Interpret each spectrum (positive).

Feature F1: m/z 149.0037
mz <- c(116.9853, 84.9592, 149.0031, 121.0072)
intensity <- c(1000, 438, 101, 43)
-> Reads as inorganic or metal-containing ion. Retention 7.5 min.

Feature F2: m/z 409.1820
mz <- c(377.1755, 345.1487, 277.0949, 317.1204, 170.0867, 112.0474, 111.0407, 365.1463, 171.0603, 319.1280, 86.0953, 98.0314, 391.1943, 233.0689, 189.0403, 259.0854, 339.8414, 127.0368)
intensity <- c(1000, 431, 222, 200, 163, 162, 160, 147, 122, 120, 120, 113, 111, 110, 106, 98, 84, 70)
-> Formula: undetermined. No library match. Retention 7.5 min.

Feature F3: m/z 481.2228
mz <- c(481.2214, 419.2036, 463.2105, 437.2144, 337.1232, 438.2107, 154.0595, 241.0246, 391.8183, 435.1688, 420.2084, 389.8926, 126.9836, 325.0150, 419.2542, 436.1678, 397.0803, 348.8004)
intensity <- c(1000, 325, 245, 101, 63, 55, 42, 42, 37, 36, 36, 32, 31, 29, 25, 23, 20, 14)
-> Precursor loses H2O to 463.2105. Tentative formulas, best first: C26H30FN4O4+ (62% of fragment height). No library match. Retention 7.5 min.

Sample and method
Species: Mus musculus
MS platform: 6545 Q-TOF LC/MS
Material: bronchoalveolar lavage fluid
Treatment: IL-4 engineered extracellular vesicles
Latitude and longitude as deposited: 40.00 N, 83.02 W
Health: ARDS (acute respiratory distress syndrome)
Extract: chloroform-methanol-water (1:3:1)
Dataset: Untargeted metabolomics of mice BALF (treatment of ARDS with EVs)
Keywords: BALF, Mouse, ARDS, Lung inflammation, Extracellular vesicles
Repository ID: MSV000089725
